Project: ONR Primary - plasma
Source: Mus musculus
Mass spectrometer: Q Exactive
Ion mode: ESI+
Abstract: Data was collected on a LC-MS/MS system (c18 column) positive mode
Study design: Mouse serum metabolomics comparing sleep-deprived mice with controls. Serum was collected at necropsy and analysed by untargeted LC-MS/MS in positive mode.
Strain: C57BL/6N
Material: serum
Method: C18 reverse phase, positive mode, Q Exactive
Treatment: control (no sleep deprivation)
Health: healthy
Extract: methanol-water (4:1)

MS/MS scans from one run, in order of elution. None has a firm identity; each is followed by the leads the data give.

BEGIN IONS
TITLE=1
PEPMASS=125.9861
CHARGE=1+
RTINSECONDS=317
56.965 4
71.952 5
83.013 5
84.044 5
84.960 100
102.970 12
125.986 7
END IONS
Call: Reads as calcium adduct ion (CaC3H4NO2+).

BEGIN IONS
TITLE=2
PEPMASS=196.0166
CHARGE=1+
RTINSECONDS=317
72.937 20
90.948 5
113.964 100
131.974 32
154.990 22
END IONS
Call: Reads as inorganic or metal-containing ion.

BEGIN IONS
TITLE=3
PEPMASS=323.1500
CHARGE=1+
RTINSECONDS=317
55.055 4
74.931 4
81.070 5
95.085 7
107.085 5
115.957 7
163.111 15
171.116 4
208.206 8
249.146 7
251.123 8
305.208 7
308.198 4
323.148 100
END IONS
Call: Low-mass fragments fit 171.116 C13H15+, 107.085 C8H11+, 95.085 C7H11+, 81.070 C6H9+, 55.055 C4H7+. Formula: undetermined. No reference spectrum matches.

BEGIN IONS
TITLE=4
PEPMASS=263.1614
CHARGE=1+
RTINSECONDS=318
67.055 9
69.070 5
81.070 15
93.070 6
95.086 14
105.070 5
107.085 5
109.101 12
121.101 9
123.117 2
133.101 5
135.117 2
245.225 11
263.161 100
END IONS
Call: Ion formula probably C14H24NaO3+.
Peaks: 67.055: C5H7+ (C9H17NaO3 lost) | 69.070: C5H9+ (C9H15NaO3 lost) | 81.070: C6H9+ (C8H15NaO3 lost) | 93.070: C7H9+ (C7H15NaO3 lost) | 95.086: C7H11+ (C7H13NaO3 lost) | 105.070: C8H9+ (C6H15NaO3 lost) | 107.085: C8H11+ (C6H13NaO3 lost) | 109.101: C8H13+ (C6H11NaO3 lost) | 121.101: C9H13+ (C5H11NaO3 lost) | 123.117: C9H15+ (C5H9NaO3 lost) | 133.101: C10H13+ (C4H11NaO3 lost) | 135.117: C10H15+ (C4H9NaO3 lost) | 263.161: C14H24NaO3+ precursor

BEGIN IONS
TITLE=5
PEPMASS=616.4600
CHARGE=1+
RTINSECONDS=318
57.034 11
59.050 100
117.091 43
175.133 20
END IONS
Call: Likely PPG (10), CC(O)COC(C)COC(C)COC(C)COC(C)COC(C)COC(C)COC(C)COC(C)COC(C)CO (C30H62O11, [M+NH4]+). Class: Organooxygen compounds.
Possible structures for C30H62O11 [M+NH4]+ (probability): 0.81 PPG (10), CC(O)COC(C)COC(C)COC(C)COC(C)COC(C)COC(C)COC(C)COC(C)COC(C)CO | 0.06 CC(O)COC(C)COC(C)COC(C)COC(C)COCC(C)OCC(C)OCC(C)OCC(C)OCC(C)O | 0.13 other
Peaks: 57.034: C3H5O+ | 59.050: C3H7O+ | 117.091: C6H13O2+ | 175.133: C9H19O3+

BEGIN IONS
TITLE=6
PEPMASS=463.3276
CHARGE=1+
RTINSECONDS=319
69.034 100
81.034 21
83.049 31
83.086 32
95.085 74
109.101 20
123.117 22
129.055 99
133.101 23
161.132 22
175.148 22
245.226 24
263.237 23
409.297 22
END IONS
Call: C24H47O8+; most likely C24H46O8 as [M+H]+. No structure assigned. Class: Fatty Acyls.
Possible structures for C24H46O8 [M+H]+ (probability): 0.09 CCCCCCCCC1OC1CCCCCCCC(=O)OCC(O)C(O)C(O)C(O)CO | 0.07 CCCCCCCCC(O)C(O)CCCCCCCC(=O)OCC(O)C1OCC(O)C1O (in silico) | 0.84 other
Peaks: 69.034: C4H5O+ | 81.034: C5H5O+ | 83.049: C5H7O+ | 83.086: C6H11+ | 95.085: C7H11+ | 109.101: C8H13+ | 123.117: C9H15+ | 129.055: C6H9O3+ | 133.101: C10H13+ | 161.132: C12H17+ | 175.148: C13H19+ | 245.226: C18H29+ | 409.297: C24H41O5+ (3 H2O lost)

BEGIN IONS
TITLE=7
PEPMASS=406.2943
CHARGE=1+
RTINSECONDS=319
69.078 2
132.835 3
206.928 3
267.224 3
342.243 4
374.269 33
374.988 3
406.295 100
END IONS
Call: Ion formula probably C24H40NO4+. Class: Prenol lipids.
Possible structures for C24H39NO4 [M+H]+ (probability): 0.08 COC1(C)CCCC2(C)CC3OC(=O)C(CNCCC4=CCCCC4)C3CC21O | 0.05 CCN1CC2(C)CCC(OC)C34C5CC6C(OC)CC(OC)(C(CC23)C14)C5C6O | 0.03 CCN1CC2(C)CCC(OC)C34C5CC6CC5C(O)(CC6OC)C(C(OC)C23)C14 (in silico) | 0.84 other
Peaks: 342.243: C22H32NO2+ (C2H8O2 lost) | 374.269: C23H36NO3+ (CH4O lost) | 406.295: C24H40NO4+ precursor

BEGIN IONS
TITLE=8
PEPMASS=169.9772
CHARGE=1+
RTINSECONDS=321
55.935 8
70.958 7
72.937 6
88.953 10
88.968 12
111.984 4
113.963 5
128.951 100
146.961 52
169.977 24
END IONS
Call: Reads as inorganic or metal-containing ion.

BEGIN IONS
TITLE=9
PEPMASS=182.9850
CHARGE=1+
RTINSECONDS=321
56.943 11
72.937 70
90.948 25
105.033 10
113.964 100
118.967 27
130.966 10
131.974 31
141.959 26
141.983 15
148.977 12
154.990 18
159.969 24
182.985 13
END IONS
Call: Reads as inorganic or metal-containing ion.

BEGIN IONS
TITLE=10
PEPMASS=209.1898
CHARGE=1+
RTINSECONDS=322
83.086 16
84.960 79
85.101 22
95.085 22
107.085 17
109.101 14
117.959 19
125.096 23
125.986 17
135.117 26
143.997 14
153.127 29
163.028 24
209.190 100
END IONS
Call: Ion formula C14H25O+; adduct and structure open.
Possible structures for C14H26O2 [M+H-H2O]+ (probability): 0.30 2,4,7,9-Tetramethyl-5-decyne-4,7-diol, CC(C)CC(C)(O)C#CC(C)(O)CC(C)C | 0.70 other
Peaks: 83.086: C6H11+ (C8H14O lost) | 85.101: C6H13+ (C8H12O lost) | 95.085: C7H11+ (C7H14O lost) | 107.085: C8H11+ (C6H14O lost) | 109.101: C8H13+ (C6H12O lost) | 125.096: C8H13O+ (C6H12 lost) | 135.117: C10H15+ (C4H10O lost) | 153.127: C10H17O+ (C4H8 lost) | 209.190: C14H25O+ precursor

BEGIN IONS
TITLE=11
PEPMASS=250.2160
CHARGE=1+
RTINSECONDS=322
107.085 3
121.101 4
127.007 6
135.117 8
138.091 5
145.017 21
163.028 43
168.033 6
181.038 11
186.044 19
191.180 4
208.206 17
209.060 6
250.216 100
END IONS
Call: Ion formula C16H28NO+; adduct and structure open. Another ion of the same compound would help confirm this.

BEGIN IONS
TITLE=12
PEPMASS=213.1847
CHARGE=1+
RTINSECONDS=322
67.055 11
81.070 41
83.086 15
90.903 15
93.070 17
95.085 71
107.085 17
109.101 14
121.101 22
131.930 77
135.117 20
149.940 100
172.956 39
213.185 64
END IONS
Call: C13H25O2+; most likely C13H24O2 as [M+H]+. No structure assigned.

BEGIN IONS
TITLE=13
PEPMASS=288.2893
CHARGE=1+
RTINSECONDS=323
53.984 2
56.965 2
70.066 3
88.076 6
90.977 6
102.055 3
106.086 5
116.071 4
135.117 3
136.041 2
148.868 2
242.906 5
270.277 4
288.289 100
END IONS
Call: Ion formula C17H38NO2+; adduct and structure open.

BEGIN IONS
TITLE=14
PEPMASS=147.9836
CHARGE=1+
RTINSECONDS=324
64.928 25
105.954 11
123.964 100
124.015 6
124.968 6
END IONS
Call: Reads as inorganic or metal-containing ion.

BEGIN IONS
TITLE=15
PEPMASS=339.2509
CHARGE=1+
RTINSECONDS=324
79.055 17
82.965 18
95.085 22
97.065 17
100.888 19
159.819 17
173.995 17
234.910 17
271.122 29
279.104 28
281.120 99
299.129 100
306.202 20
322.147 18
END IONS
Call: Low-mass fragments fit 95.085 C7H11+, 79.055 C6H7+. Formula: undetermined. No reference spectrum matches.
